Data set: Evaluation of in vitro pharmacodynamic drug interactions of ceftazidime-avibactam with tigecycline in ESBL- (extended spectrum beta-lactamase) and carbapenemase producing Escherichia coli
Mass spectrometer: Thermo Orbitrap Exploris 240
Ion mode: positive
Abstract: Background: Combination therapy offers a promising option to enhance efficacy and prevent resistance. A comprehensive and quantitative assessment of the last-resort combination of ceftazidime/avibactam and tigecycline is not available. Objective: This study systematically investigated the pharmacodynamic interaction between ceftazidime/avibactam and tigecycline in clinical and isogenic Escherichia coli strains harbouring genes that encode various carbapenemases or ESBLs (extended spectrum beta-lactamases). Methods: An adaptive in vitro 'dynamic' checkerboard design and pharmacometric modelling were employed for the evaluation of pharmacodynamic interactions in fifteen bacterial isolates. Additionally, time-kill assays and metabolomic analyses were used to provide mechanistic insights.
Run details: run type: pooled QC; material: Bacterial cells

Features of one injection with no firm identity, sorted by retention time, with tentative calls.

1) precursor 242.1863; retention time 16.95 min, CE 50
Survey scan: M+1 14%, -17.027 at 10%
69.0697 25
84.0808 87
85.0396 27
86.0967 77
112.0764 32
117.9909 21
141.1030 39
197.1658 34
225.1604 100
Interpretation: Neutral losses: NH3 to 225.1604, CH3NO to 197.1658. Ion C12H24N3O2+, likely [M+H]+ of C12H23N3O2; structure open.
Structure candidates for C12H23N3O2 [M+H]+, most likely first: 0.34 3-(4-aminobutyl)-6-(2-methylpropyl)piperazine-2,5-dione, CC(C)CC1NC(=O)C(CCCCN)NC1=O | 0.12 3-(4-aminobutyl)-6-[(2S)-butan-2-yl]piperazine-2,5-dione, CCC(C)C1NC(=O)C(CCCCN)NC1=O (in silico) | 0.54 other

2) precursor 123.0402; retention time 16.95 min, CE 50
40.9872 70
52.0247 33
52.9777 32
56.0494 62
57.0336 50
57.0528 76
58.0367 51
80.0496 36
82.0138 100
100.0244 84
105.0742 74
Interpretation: Probably not a sample metabolite as such: magnesium adduct ion, MgC4H7N2O+. The spectrum may be mixed.

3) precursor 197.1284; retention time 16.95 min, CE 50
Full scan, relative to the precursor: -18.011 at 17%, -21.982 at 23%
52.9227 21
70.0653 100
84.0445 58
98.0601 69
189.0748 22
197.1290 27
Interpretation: Ion C10H17N2O2+, likely [M+H]+ of C10H16N2O2; structure open.

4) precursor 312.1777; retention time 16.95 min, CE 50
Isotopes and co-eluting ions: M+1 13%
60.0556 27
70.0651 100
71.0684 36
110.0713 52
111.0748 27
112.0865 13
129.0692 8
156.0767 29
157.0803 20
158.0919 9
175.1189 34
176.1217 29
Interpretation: Ion C12H22N7O3+, likely [M+H]+ of C12H21N7O3; structure open. Class: Carboxylic acids and derivatives.
Structure candidates for C12H21N7O3 [M+H]+, most likely first: 0.30 arginylhistidine, N=C(N)NCCCC(N)C(=O)NC(Cc1cnc[nH]1)C(=O)O | 0.07 histidylarginine, NC(N)=NCCCC(NC(=O)C(N)Cc1cnc[nH]1)C(=O)O | 0.05 NC(N)=NCCCC(N)C(=O)n1cnc(CC(N)C(=O)O)c1 | 0.58 other

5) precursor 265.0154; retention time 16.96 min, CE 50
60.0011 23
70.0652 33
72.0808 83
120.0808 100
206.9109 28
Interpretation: Likely inorganic or metal-containing ion. This scan alone may not settle the call. The spectrum may be mixed.

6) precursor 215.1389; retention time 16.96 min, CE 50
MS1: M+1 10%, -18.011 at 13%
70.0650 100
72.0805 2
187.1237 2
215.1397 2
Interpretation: [M+H]+ of C10H18N2O3; probably H-Pro-Val-OH, CC(C)C(NC(=O)C1CCCN1)C(=O)O or a near isomer.
Structure candidates for C10H18N2O3 [M+H]+, most likely first: 0.77 H-Pro-Val-OH, CC(C)C(NC(=O)C1CCCN1)C(=O)O | 0.23 other

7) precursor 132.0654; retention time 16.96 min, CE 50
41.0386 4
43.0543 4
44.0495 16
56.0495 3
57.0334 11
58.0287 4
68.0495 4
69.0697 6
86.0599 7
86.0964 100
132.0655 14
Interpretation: Composition C5H10NO3+; not identified further. Much of the strong signal is not assigned to this ion. The spectrum may be mixed.

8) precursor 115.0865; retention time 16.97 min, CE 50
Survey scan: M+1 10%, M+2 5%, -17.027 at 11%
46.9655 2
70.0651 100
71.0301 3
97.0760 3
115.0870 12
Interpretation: Neutral losses: CH3NO to 70.0651. Composition C5H11N2O+; not identified further.
Structure candidates, most likely first: 0.30 Ornithine, NCCCC(N)C(=O)O as [M+H-H2O]+ | 0.08 prolinamide, NC(=O)C1CCCN1 as [M+H]+ | 0.04 3-aminopiperidin-2-one, NC1CCCNC1=O as [M+H]+ | 0.58 other
